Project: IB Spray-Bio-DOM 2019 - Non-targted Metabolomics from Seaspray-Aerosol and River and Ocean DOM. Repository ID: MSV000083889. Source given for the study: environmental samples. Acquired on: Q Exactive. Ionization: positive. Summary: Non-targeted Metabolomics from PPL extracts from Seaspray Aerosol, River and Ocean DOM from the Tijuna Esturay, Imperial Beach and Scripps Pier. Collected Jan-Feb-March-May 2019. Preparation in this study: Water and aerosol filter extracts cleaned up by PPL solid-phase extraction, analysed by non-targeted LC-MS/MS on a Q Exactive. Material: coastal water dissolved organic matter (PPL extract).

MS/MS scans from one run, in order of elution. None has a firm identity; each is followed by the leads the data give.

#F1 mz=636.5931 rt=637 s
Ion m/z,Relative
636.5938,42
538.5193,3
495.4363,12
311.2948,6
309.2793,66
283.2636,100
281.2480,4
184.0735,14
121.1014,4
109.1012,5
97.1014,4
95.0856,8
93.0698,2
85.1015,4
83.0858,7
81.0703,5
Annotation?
C40H78NO4+; most likely C40H78NO4 as [M]+. No structure assigned.
Candidates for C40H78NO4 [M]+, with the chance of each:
- CCCCCCCCC=CCCCCCCCC(=O)OCC[N+](C)(C)CCOC(=O)CCCCCCCCCCCCCCC (in silico), p=21%
- none of these, p=79%
Peaks:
- 636.5938 precursor
- 311.2948 C20H39O2+
- 309.2793 C20H37O2+
- 283.2636 C18H35O2+
- 184.0735 C9H12O4+•
- 109.1012 C8H13+
- 95.0856 C7H11+
- 85.1015 C6H13+
- 83.0858 C6H11+
- 81.0703 C6H9+

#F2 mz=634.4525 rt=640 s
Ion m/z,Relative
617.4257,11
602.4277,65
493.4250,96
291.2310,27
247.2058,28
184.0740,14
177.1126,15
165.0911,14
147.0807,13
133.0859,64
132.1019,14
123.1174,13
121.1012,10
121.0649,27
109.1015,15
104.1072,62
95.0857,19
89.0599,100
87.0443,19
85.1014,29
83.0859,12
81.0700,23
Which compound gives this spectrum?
Best ion formula, uncertain: C33H64NO10+.
Peaks:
- 617.4257 C33H61O10+
- 602.4277 C32H60NO9+
- 493.4250 C31H57O4+
- 247.2058 C17H27O+
- 184.0740 C9H12O4+•
- 177.1126 C8H17O4+
- 165.0911 C10H13O2+
- 147.0807 C10H11O+
- 133.0859 C6H13O3+
- 123.1174 C9H15+
- 121.1012 C9H13+
- 121.0649 C8H9O+
- 109.1015 C8H13+
- 95.0857 C7H11+
- 89.0599 C4H9O2+
- 87.0443 C4H7O2+
- 85.1014 C6H13+
- 83.0859 C6H11+
- 81.0700 C6H9+

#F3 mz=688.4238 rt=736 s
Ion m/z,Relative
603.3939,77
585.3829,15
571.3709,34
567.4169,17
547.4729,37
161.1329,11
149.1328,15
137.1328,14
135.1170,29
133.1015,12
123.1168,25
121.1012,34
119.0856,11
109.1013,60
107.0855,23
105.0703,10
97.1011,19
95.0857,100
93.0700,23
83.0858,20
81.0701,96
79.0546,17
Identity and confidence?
Fragments with one fitting formula: 161.1329 C12H17+, 149.1328 C11H17+, 137.1328 C10H17+, 135.1170 C10H15+, 133.1015 C10H13+, 123.1168 C9H15+, 121.1012 C9H13+, 119.0856 C9H11+, 109.1013 C8H13+, 107.0855 C8H11+, 105.0703 C8H9+, 97.1011 C7H13+, 95.0857 C7H11+, 93.0700 C7H9+, 83.0858 C6H11+, 81.0701 C6H9+, 79.0546 C6H7+.

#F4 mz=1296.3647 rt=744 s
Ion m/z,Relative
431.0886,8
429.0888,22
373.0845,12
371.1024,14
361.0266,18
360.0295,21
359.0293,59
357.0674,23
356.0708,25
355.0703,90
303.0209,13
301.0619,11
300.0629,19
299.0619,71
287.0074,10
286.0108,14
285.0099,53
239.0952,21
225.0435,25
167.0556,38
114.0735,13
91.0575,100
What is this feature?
Reads as siloxane background ion.

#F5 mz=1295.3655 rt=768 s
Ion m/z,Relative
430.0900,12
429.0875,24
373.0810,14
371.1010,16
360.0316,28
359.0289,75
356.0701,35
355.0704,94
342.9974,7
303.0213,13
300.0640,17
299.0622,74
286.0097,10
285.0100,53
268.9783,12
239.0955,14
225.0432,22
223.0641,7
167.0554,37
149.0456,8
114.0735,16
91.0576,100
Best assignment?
Reads as siloxane background ion.
